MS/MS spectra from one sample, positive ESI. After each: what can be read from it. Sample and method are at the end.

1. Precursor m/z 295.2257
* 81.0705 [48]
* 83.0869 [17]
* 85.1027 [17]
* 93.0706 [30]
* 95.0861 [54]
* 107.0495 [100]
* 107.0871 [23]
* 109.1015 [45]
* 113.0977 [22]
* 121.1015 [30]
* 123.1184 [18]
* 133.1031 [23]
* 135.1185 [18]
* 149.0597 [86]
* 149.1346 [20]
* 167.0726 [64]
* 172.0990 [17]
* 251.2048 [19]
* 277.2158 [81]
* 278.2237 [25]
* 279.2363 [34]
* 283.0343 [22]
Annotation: Losses from the precursor: H2O to 277.2158. Small ions: 121.1015 C9H13+, 109.1015 C8H13+, 107.0495 C7H7O+, 95.0861 C7H11+, 93.0706 C7H9+, 81.0705 C6H9+. Observed at 5.1 min.

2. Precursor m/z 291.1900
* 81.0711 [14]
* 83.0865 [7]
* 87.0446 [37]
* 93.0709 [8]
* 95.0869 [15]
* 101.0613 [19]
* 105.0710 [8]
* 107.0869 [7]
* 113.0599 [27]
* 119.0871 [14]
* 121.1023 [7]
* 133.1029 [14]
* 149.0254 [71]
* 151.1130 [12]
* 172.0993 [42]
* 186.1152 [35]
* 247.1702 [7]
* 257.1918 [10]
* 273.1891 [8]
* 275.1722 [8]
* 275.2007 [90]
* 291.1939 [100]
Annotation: Small ions: 113.0599 C6H9O2+, 87.0446 C4H7O2+. Observed at 5.0 min.

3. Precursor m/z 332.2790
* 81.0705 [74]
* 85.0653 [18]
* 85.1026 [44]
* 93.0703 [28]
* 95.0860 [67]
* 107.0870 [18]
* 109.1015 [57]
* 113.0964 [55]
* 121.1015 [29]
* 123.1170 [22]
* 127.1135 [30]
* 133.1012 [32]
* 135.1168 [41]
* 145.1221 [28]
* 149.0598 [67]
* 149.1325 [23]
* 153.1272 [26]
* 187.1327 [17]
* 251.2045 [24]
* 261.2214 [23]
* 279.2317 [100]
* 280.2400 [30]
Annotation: Composition C18H38NO4+; not identified further. (p = 0.99). Observed at 5.1 min.
Assigned peaks: 81.0705 C6H9+; 85.0653 C5H9O+; 93.0703 C7H9+; 95.0860 C7H11+; 109.1015 C8H13+; 113.0964 C7H13O+; 121.1015 C9H13+; 123.1170 C9H15+; 133.1012 C10H13+; 135.1168 C10H15+; 145.1221 C8H17O2+; 149.1325 C11H17+; 153.1272 C10H17O+; 187.1327 C10H19O3+; 261.2214 C18H29O+ (H9NO3 lost)

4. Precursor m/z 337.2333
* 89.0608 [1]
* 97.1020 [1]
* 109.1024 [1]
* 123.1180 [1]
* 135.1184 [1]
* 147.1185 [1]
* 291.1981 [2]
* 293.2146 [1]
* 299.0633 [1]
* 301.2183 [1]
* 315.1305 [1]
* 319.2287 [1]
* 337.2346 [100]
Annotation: Best ion formula, uncertain: C18H34NaO4+. A better scan would help confirm this. Observed at 5.1 min.

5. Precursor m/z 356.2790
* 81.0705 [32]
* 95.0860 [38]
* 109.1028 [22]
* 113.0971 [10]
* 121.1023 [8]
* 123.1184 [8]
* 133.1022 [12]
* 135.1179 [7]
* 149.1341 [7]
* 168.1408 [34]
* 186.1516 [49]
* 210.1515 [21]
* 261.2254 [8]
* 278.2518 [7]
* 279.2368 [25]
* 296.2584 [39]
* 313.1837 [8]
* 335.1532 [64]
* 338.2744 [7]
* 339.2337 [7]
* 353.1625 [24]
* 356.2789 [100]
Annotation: Composition C20H38NO4+; not identified further. A better scan would help confirm this. Much of the strong signal is not assigned to this ion. Observed at 5.1 min.

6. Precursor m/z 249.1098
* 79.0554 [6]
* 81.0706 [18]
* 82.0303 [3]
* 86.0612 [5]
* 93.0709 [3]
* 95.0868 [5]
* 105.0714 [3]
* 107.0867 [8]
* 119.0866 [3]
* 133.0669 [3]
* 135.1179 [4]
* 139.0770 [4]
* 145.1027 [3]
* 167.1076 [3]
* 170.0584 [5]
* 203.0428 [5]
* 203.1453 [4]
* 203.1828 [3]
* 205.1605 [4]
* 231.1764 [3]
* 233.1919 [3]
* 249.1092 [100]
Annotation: Best ion formula, uncertain: C12H18NaO4+. A better scan would help confirm this. Observed at 5.0 min.

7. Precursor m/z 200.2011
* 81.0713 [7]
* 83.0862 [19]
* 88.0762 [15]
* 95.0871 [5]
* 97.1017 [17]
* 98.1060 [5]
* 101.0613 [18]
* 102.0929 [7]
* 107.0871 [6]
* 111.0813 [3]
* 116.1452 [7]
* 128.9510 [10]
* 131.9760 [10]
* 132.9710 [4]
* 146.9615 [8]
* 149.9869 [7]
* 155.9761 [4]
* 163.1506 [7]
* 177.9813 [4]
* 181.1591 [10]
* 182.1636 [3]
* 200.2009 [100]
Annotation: C12H26NO+; most likely C12H25NO as [M+H]+. No structure assigned. Observed at 5.2 min.

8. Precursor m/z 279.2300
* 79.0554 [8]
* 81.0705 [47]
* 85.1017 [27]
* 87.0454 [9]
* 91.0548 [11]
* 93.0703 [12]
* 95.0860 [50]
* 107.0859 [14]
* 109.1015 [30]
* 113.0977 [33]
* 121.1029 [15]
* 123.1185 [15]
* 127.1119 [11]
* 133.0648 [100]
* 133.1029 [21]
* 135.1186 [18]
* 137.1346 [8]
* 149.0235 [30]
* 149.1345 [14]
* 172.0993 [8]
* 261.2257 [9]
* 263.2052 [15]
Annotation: Small ions: 127.1119 C8H15O+, 85.1017 C6H13+. Observed at 5.1 min.

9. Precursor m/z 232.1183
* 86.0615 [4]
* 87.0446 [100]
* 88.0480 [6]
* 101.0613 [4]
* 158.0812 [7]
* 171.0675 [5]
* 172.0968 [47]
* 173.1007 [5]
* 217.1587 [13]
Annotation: [M+H]+ of C10H17NO5; best candidate, uncertain: 2-[acetyl(2-acetyloxyethyl)amino]ethyl acetate, CC(=O)OCCN(CCOC(C)=O)C(C)=O. Likely class: Carboxylic acids and derivatives. (p = 0.51). Observed at 5.1 min.
Chance of each structure for C10H17NO5 [M+H]+: 0.51 2-[acetyl(2-acetyloxyethyl)amino]ethyl acetate, CC(=O)OCCN(CCOC(C)=O)C(C)=O; 0.49 something else
Assigned peaks: 87.0446 C4H7O2+; 158.0812 C7H12NO3+ (C3H6O2 lost); 172.0968 C8H14NO3+ (C2H4O2 lost)

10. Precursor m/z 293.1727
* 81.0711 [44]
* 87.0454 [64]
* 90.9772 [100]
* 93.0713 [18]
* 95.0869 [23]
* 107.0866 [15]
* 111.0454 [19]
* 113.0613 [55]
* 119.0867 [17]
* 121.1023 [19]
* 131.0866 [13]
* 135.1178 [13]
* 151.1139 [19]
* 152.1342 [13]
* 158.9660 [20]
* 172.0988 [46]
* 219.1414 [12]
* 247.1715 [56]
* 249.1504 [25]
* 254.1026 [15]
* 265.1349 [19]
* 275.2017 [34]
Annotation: Small ions: 135.1178 C10H15+. Observed at 5.0 min.

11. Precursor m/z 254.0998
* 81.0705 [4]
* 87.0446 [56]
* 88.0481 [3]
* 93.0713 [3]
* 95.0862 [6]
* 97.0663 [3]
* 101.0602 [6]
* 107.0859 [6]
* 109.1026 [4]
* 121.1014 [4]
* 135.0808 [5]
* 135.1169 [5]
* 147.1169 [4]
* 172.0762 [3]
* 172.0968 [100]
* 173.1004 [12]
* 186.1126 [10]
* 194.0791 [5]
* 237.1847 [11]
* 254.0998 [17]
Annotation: [M+Na]+ of C10H17NO5; best candidate, uncertain: 2-[acetyl(2-acetyloxyethyl)amino]ethyl acetate, CC(=O)OCCN(CCOC(C)=O)C(C)=O. (p = 0.61). Observed at 4.9 min.
Chance of each structure for C10H17NO5 [M+Na]+: 0.61 2-[acetyl(2-acetyloxyethyl)amino]ethyl acetate, CC(=O)OCCN(CCOC(C)=O)C(C)=O; 0.39 something else
Assigned peaks: 81.0705 C6H9+; 87.0446 C4H7O2+; 95.0862 C7H11+; 101.0602 C5H9O2+; 107.0859 C8H11+; 121.1014 C9H13+; 135.0808 C9H11O+; 172.0968 C8H14NO3+ (C2H3NaO2 lost); 186.1126 C9H16NO3+ (CHNaO2 lost); 194.0791 C8H13NNaO3+ (C2H4O2 lost); 254.0998 precursor

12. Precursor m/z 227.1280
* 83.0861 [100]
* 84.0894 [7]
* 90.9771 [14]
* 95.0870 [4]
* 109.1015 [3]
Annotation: [M+H]+ of C12H18O4; a weak lead is 1,6-Bis(acryloyloxy)hexane, C=CC(=O)OCCCCCCOC(=O)C=C or something close to it. (p = 0.54). Observed at 5.0 min.
Chance of each structure for C12H18O4 [M+H]+: 0.47 1,6-Bis(acryloyloxy)hexane, C=CC(=O)OCCCCCCOC(=O)C=C; 0.08 (3-methyl-5-prop-2-enoyloxypentyl) prop-2-enoate, C=CC(=O)OCCC(C)CCOC(=O)C=C; 0.04 5-prop-2-enoyloxyhexyl prop-2-enoate, C=CC(=O)OCCCCC(C)OC(=O)C=C; 0.04 2-prop-2-enoyloxyhexyl prop-2-enoate, C=CC(=O)OCC(CCCC)OC(=O)C=C; 0.37 something else
Assigned peaks: 83.0861 C6H11+

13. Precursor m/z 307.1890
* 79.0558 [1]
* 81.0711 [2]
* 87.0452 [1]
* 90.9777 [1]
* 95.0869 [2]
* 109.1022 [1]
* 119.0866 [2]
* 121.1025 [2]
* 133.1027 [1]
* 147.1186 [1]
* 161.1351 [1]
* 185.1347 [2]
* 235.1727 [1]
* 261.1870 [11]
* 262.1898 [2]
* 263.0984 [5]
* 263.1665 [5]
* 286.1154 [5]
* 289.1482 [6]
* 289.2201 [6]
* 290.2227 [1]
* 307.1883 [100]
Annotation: Best ion formula, uncertain: C16H28NaO4+. A better scan would help confirm this. Observed at 5.1 min.

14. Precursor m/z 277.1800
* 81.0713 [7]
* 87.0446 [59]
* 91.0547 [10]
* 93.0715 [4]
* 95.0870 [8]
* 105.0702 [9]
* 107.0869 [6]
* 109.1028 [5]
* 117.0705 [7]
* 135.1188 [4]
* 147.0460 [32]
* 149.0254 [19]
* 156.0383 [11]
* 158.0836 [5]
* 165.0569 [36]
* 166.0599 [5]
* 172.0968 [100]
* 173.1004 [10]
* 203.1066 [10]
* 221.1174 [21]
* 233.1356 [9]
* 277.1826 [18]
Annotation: Best ion formula, uncertain: C17H25O3+. A better scan would help confirm this. Much of the strong signal is not assigned to this ion. Observed at 5.1 min.

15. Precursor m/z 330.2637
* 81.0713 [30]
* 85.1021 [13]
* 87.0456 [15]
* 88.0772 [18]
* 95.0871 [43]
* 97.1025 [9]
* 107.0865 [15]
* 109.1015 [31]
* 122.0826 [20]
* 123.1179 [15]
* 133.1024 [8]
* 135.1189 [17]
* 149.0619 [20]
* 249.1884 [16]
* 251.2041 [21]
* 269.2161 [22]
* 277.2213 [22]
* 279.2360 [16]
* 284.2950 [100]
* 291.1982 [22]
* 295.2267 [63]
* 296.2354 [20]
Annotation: Composition C18H36NO4+; not identified further. Much of the strong signal is not assigned to this ion. Observed at 5.1 min.

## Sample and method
Sample origin: Zea mays
Acquired on: Q-Exactive
Method: Q-Exactive LC-MS/MS
Data set: 3D-Maize I
MassIVE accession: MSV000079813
